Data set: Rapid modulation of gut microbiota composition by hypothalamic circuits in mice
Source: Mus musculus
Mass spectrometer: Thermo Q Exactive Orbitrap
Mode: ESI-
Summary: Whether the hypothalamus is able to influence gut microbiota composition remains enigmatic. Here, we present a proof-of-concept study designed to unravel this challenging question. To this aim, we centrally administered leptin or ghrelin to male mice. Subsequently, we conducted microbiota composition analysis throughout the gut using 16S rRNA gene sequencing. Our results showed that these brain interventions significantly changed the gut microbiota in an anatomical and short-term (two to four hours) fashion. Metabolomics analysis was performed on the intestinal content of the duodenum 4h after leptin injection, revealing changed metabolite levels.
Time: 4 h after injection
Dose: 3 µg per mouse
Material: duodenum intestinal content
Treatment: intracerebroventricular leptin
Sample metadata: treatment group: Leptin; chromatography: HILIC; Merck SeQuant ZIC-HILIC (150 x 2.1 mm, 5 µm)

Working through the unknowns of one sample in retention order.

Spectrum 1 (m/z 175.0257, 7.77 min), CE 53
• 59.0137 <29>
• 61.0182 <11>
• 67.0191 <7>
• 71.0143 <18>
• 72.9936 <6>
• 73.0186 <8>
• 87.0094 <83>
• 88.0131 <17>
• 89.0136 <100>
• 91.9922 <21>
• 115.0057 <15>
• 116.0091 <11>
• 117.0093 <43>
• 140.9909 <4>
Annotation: Tentative composition C6H7O6-. Some main peaks are unassigned, so the spectrum may be mixed.

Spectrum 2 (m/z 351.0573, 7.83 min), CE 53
• 59.0139 <18> C2H3O2-
• 62.8865 <6>
• 71.0141 <12> C3H3O2-
• 87.0095 <100> C3H3O3-
• 88.0129 <12>
• 89.0138 <33>
• 91.9907 <33>
• 115.0051 <22>
• 117.0096 <11>
• 127.0664 <7>
• 175.0258 <15> C6H7O6-
• 177.0303 <17>
Annotation: Tentative composition C12H15O12-.
Candidates for C6H8O6 [2M-H]-, with the chance of each: Ascorbic acid, O=C1OC(C(O)CO)C(O)=C1O (0.11); 2-oxopropanoyl 2,3-dihydroxypropanoate, CC(=O)C(=O)OC(=O)C(O)CO (0.06); 5-dehydro-4-deoxy-glucuronic acid, O=CC(O)C(O)CC(=O)C(=O)O (0.04); 4,5,6-trihydroxy-2,3-dioxohexanal, O=CC(=O)C(=O)C(O)C(O)CO (in silico) (0.03); other (0.76)

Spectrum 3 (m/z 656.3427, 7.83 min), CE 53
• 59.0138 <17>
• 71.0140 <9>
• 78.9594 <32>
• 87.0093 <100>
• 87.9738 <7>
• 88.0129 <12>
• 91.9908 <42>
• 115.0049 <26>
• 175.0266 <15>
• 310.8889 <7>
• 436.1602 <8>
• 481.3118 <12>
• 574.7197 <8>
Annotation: By mass alone: 87.0093 C3H3O3-, 71.0140 C3H3O2-, 59.0138 C2H3O2-.

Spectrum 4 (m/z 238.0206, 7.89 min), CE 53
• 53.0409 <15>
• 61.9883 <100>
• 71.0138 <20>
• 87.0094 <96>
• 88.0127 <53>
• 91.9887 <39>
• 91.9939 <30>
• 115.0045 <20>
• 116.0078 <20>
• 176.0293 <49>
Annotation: Neutral losses: C6H8O6 to 61.9883.

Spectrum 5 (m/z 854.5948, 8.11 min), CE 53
• 78.9595 <100> O3P-
• 86.0408 <14>
• 91.9895 <90>
• 91.9956 <24>
• 199.7865 <11>
• 225.8324 <13>
• 283.2628 <16>
• 284.2668 <15>
• 299.9214 <13>
• 493.1525 <16>
• 780.6299 <14>
Annotation: Likely formula C46H84NO8P ([M+HCOO]-, ion C47H85NO10P-). A better scan would help confirm this.

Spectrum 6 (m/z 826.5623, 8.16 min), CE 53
• 67.0638 <8>
• 78.9595 <100> O3P-
• 91.9890 <20>
• 91.9943 <18>
• 95.0476 <9>
• 139.1404 <8>
• 228.0322 <8>
• 255.2330 <11> C16H31O2-
• 256.2353 <10>
• 768.5530 <26>
• 778.7900 <9>
Annotation: Tentative composition C45H81NO10P-. A better scan would help confirm this.

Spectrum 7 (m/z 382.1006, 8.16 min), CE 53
• 51.0032 <14>
• 91.9894 <38>
• 91.9940 <20>
• 107.0373 <44> C4H3N4-
• 109.9541 <16>
• 127.0937 <18>
• 134.0487 <100> C7H6N2O-•
• 135.0522 <37>
• 200.8546 <17>
Annotation: The ion is C14H16N5O8-. Likely class: Purine nucleosides. A better scan would help confirm this.
Candidates for C14H17N5O8 [M-H]-, with the chance of each: S-N6-succinyladenosine, O=C(O)CC(Nc1ncnc2c1ncn2C1OC(CO)C(O)C1O)C(=O)O (0.34); other (0.66)

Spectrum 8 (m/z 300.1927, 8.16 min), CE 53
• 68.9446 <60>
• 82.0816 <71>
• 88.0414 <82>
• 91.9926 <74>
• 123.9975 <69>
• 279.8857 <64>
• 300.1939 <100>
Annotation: The ion is C14H26N3O4-. A better scan would help confirm this. Some main peaks are unassigned, so the spectrum may be mixed.

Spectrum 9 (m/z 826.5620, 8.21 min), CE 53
• 78.9594 <100> O3P-
• 91.9898 <23>
• 255.2347 <6>
• 279.2340 <14> C18H31O2-
• 281.2489 <8> C18H33O2-
• 300.1309 <4>
• 768.5534 <15> C43H79NO8P- (C2H2O2 lost)
Annotation: Tentative composition C45H81NO10P-. A better scan would help confirm this.

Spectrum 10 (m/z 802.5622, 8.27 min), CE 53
• 78.9594 <100> O3P-
• 112.1072 <8>
• 195.0857 <10>
• 255.2343 <13>
• 279.2347 <14>
• 280.2379 <16>
• 281.2434 <11>
• 780.3740 <16>
Annotation: Likely formula C42H80NO8P ([M+HCOO]-, ion C43H81NO10P-). Likely class: Glycerophospholipids. A better scan would help confirm this.

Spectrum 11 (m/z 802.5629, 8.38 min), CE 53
• 78.9594 <100> O3P-
• 91.9903 <8>
• 108.0354 <5>
• 255.2336 <20> C16H31O2-
• 279.2339 <6> C18H31O2-
• 280.2351 <5>
• 281.2479 <22> C18H33O2-
• 331.8752 <5>
• 744.5533 <15> C41H79NO8P- (C2H2O2 lost)
Annotation: Likely formula C42H80NO8P ([M+HCOO]-, ion C43H81NO10P-). Likely class: Glycerophospholipids. A better scan would help confirm this.

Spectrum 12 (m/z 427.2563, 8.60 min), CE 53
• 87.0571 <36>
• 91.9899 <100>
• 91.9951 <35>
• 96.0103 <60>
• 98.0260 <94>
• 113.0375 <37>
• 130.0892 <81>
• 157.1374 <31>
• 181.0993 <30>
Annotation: The ion is C20H35N4O6-. A better scan would help confirm this.

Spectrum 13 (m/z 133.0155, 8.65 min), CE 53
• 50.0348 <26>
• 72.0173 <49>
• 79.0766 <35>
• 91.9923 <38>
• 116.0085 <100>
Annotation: Tentative composition C5HN4O-. A better scan would help confirm this. Some main peaks are unassigned, so the spectrum may be mixed.

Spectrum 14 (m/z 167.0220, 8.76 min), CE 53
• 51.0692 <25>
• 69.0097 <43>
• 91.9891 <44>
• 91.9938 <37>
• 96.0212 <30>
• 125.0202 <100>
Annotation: Neutral losses: C2H5NO2 to 91.9891. By mass alone: 69.0097 C2HN2O-.

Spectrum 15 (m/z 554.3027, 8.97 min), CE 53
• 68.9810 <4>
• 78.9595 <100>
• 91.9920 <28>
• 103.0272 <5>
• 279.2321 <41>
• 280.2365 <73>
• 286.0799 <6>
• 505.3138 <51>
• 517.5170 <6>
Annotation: Tentative composition C26H50ClNO7P-. A better scan would help confirm this.

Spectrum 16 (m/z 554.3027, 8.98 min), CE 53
• 78.9594 <100>
• 79.9577 <31>
• 80.9653 <3>
• 91.9880 <4>
• 91.9941 <6>
• 96.9610 <48>
• 168.0434 <3>
• 279.2330 <73> C18H31O2-
• 280.2381 <4>
• 281.2493 <29> C18H33O2-
• 406.4868 <3>
• 496.2731 <8>
• 504.3116 <25>
• 506.3245 <16>
Annotation: Tentatively the lipid LPC 18:2 (C26H50NO7P, [M+Cl]-). A better scan would help confirm this.

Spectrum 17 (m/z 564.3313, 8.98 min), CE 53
• 78.9595 <100> O3P-
• 91.9895 <62>
• 152.0857 <14>
• 183.1651 <14>
• 279.2333 <55> C18H31O2-
• 280.2366 <92>
• 505.3101 <64>
Annotation: Tentatively the lipid LPC 18:2 (C26H50NO7P, [M+HCOO]-).

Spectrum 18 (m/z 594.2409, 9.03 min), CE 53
• 79.9577 <100>
• 80.9573 <2>
• 80.9656 <15> HO3S-
• 96.9611 <3>
• 106.9821 <10>
• 124.0089 <6>
• 514.2868 <3>
• 515.2878 <77> C26H43O10- (HNS2 lost)
Annotation: Likely formula C26H45NO10S2 ([M-H]-, ion C26H44NO10S2-). Likely class: Steroids and steroid derivatives.
Candidates for C26H45NO10S2 [M-H]-, with the chance of each: 3-Sulfocholyltaurine, CC(CCC(=O)NCCS(=O)(=O)O)C1CCC2C3C(O)CC4CC(OS(=O)(=O)O)CCC4(C)C3CC(O)C12C (0.08); CC(CCC(=O)NCCS(=O)(=O)O)C1CCC2C3C(OS(=O)(=O)O)C(O)C4CC(O)CCC4(C)C3CCC12C (0.06); other (0.86)

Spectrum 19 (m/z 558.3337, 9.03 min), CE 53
• 78.9594 <100>
• 79.9578 <5>
• 80.9638 <2>
• 81.9536 <2>
• 91.9898 <5>
• 96.9611 <6>
• 98.9567 <3>
• 168.0448 <2>
• 224.0701 <4>
• 283.2645 <62> C18H35O2-
• 284.2692 <3>
• 285.2707 <4>
• 508.3419 <23>
• 510.3485 <4>
Annotation: Tentatively the lipid LPC 18:0 (C26H54NO7P, [M+Cl]-).

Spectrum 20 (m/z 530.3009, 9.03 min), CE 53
• 78.9594 <100>
• 152.9971 <2>
• 168.0444 <3>
• 224.0704 <4>
• 255.2332 <77> C16H31O2-
• 480.3104 <30>
• 530.3020 <25> C24H50ClNO7P- precursor
Annotation: Probably LPC 16:0, C24H50NO7P, as [M+Cl]-.

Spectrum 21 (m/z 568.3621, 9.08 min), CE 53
• 56.0308 <9>
• 78.9595 <100> O3P-
• 91.9908 <47>
• 283.2668 <13>
• 284.2696 <42>
• 323.9391 <11>
• 374.1577 <12> C13H29NO9P-
• 509.3468 <14>
Annotation: Probably LPC 18:0, C26H54NO7P, as [M+HCOO]-. A better scan would help confirm this.

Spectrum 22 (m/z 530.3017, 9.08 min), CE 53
• 78.9594 <100>
• 91.9906 <2>
• 168.0444 <3>
• 224.0701 <3>
• 255.2332 <25> C16H31O2-
• 256.2367 <49>
• 481.3135 <24>
Annotation: Tentatively the lipid LPC 16:0 (C24H50NO7P, [M+Cl]-).

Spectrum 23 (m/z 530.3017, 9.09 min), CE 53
• 62.9638 <2>
• 78.9594 <100>
• 91.9885 <5>
• 91.9946 <3>
• 152.9974 <2>
• 168.0448 <2>
• 255.2333 <26> C16H31O2-
• 256.2367 <47>
• 257.2403 <2>
• 481.3139 <23>
Annotation: Tentatively the lipid LPC 16:0 (C24H50NO7P, [M+Cl]-).

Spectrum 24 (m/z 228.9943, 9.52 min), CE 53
• 68.9958 <100> CF3-
• 69.9994 <29>
• 91.9926 <18>
• 97.9325 <11>
• 112.9870 <12>
• 113.9904 <19>
Annotation: Tentative composition C4H3F6O4-. A better scan would help confirm this.

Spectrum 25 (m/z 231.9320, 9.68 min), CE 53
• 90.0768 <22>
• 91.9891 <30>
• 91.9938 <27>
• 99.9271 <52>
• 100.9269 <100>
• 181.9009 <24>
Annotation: Likely inorganic or metal-containing ion.

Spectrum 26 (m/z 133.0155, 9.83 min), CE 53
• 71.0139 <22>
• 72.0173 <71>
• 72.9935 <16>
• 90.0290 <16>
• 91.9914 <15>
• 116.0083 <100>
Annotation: Tentative composition C5HN4O-. A better scan would help confirm this. Some main peaks are unassigned, so the spectrum may be mixed.

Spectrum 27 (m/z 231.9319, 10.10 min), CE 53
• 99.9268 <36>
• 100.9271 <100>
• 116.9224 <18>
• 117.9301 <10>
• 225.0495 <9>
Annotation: Likely inorganic or metal-containing ion.

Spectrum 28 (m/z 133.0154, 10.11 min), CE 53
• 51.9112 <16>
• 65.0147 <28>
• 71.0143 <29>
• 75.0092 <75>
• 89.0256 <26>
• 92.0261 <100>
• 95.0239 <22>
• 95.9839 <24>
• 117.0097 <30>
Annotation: Tentative composition C5HN4O-. A better scan would help confirm this. Some main peaks are unassigned, so the spectrum may be mixed.

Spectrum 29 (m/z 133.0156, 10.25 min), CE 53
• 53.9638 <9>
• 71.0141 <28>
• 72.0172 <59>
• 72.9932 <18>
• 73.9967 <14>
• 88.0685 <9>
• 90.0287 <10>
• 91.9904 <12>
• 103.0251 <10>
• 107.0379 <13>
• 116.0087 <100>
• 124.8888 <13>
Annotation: Tentative composition C5HN4O-. A better scan would help confirm this. Some main peaks are unassigned, so the spectrum may be mixed.
